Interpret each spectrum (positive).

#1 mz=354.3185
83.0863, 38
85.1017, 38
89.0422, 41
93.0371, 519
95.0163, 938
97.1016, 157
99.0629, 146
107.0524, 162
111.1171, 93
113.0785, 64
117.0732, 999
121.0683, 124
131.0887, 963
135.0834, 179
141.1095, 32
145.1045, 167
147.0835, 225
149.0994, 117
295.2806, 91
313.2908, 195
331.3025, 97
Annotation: By mass alone: 111.1171 C8H15+, 97.1016 C7H13+. It comes off at 7.4 min.

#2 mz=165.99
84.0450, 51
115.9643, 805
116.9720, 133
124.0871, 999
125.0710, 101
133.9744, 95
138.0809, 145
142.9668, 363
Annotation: No confident match or formula. It comes off at 7.4 min.

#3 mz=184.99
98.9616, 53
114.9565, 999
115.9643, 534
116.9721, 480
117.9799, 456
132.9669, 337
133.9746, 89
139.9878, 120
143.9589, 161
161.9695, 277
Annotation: Reads as inorganic or metal-containing ion. Estimated probability 0.80. It comes off at 7.4 min.

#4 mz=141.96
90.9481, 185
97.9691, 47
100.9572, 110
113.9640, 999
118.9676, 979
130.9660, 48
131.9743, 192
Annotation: Reads as inorganic or metal-containing ion. Estimated probability 0.80. It comes off at 7.4 min.

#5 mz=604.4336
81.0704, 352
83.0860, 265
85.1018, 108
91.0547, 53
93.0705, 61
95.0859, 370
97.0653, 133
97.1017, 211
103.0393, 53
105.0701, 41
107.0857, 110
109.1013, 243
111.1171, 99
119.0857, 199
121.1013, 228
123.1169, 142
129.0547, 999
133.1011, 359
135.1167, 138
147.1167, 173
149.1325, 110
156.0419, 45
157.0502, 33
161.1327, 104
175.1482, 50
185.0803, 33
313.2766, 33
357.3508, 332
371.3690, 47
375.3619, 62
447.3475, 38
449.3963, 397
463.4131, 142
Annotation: By mass alone: 161.1327 C12H17+, 149.1325 C11H17+, 147.1167 C11H15+, 135.1167 C10H15+, 133.1011 C10H13+, 129.0547 C6H9O3+, 123.1169 C9H15+, 121.1013 C9H13+, 119.0857 C9H11+, 111.1171 C8H15+, 109.1013 C8H13+, 107.0857 C8H11+, 103.0393 C4H7O3+, 97.1017 C7H13+, 97.0653 C6H9O+, 95.0859 C7H11+, 93.0705 C7H9+, 91.0547 C7H7+, 85.1018 C6H13+, 83.0860 C6H11+, 81.0704 C6H9+. It comes off at 7.4 min.

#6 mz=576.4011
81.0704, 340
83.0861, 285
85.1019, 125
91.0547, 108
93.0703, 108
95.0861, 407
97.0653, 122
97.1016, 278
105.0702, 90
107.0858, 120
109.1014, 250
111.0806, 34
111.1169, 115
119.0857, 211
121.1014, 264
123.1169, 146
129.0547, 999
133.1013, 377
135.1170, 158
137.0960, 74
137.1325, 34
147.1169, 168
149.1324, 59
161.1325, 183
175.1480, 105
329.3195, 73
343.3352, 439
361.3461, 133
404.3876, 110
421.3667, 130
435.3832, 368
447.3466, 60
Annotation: By mass alone: 161.1325 C12H17+, 149.1324 C11H17+, 147.1169 C11H15+, 135.1170 C10H15+, 133.1013 C10H13+, 129.0547 C6H9O3+, 123.1169 C9H15+, 121.1014 C9H13+, 119.0857 C9H11+, 111.1169 C8H15+, 109.1014 C8H13+, 107.0858 C8H11+, 105.0702 C8H9+, 97.1016 C7H13+, 97.0653 C6H9O+, 95.0861 C7H11+, 93.0703 C7H9+, 91.0547 C7H7+, 85.1019 C6H13+, 83.0861 C6H11+, 81.0704 C6H9+. It comes off at 7.4 min.

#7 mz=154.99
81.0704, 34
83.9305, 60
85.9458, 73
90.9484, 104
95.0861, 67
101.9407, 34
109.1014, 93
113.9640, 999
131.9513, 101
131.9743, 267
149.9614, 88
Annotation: Probably not a sample metabolite as such: iron adduct ion, FeC4H7N2O+. Estimated probability 0.92. It comes off at 7.4 min.

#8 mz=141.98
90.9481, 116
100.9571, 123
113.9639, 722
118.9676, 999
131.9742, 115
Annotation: Reads as inorganic or metal-containing ion. Estimated probability 0.80. It comes off at 7.4 min.

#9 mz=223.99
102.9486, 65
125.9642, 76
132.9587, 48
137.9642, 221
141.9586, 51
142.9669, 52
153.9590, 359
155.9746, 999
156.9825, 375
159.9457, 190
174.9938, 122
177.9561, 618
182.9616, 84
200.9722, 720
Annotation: Reads as inorganic or metal-containing ion. Estimated probability 0.80. It comes off at 7.5 min.

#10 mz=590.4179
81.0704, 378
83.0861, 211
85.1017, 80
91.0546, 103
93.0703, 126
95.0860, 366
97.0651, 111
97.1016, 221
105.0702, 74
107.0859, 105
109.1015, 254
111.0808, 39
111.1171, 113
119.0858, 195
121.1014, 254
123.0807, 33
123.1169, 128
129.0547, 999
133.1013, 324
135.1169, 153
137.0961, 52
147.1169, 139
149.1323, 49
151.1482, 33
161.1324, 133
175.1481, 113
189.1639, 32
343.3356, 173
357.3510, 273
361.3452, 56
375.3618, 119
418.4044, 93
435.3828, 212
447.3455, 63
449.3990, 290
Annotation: By mass alone: 161.1324 C12H17+, 147.1169 C11H15+, 135.1169 C10H15+, 133.1013 C10H13+, 129.0547 C6H9O3+, 123.1169 C9H15+, 121.1014 C9H13+, 119.0858 C9H11+, 111.1171 C8H15+, 109.1015 C8H13+, 107.0859 C8H11+, 105.0702 C8H9+, 97.1016 C7H13+, 97.0651 C6H9O+, 95.0860 C7H11+, 93.0703 C7H9+, 91.0546 C7H7+, 85.1017 C6H13+, 83.0861 C6H11+, 81.0704 C6H9+. It comes off at 7.5 min.

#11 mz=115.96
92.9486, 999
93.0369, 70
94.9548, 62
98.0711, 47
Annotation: Reads as inorganic or metal-containing ion. A better scan would help confirm this. Estimated probability 0.78. It comes off at 7.5 min.

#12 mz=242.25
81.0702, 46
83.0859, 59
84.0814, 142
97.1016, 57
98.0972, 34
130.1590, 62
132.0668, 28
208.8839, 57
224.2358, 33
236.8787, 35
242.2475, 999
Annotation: By mass alone: 98.0972 C6H12N+, 97.1016 C7H13+, 84.0814 C5H10N+, 83.0859 C6H11+. Often a marker: 84.0814 (lysine or pipecolate immonium); isomers are possible. It comes off at 7.5 min.

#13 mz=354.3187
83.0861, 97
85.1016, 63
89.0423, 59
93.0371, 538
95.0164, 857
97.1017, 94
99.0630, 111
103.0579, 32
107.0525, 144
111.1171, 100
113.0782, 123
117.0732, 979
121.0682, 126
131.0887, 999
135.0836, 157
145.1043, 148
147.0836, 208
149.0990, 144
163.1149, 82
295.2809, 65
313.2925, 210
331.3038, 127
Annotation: By mass alone: 111.1171 C8H15+, 97.1017 C7H13+, 85.1016 C6H13+, 83.0861 C6H11+. It comes off at 7.5 min.

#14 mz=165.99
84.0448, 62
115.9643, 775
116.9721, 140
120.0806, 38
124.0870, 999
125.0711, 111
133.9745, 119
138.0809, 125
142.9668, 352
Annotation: No annotation. It comes off at 7.5 min.

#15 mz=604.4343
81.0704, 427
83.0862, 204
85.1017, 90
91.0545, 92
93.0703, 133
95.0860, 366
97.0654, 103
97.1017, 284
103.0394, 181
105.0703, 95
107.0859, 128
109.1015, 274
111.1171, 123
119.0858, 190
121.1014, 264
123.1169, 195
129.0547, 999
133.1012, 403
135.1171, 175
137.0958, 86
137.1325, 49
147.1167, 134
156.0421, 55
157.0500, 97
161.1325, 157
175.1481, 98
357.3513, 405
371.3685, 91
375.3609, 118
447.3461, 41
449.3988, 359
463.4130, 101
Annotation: By mass alone: 161.1325 C12H17+, 147.1167 C11H15+, 135.1171 C10H15+, 133.1012 C10H13+, 129.0547 C6H9O3+, 123.1169 C9H15+, 121.1014 C9H13+, 119.0858 C9H11+, 111.1171 C8H15+, 109.1015 C8H13+, 107.0859 C8H11+, 105.0703 C8H9+, 103.0394 C4H7O3+, 97.1017 C7H13+, 97.0654 C6H9O+, 95.0860 C7H11+, 93.0703 C7H9+, 91.0545 C7H7+, 85.1017 C6H13+, 83.0862 C6H11+, 81.0704 C6H9+. It comes off at 7.5 min.

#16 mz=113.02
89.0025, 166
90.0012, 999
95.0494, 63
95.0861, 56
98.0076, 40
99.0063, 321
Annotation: Unknown. It comes off at 7.5 min.

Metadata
Organism: Streptomyces albus
Acquired on: Q Exactive
Preparation in this study: Grown on ISP2 agar 6 days; extracted with butanol or methanol; Q Exactive LC-MS/MS.
This injection: strain: J1074; medium: ISP2 agar; time: 6 days
Study: Streptomyces albus J1074
MassIVE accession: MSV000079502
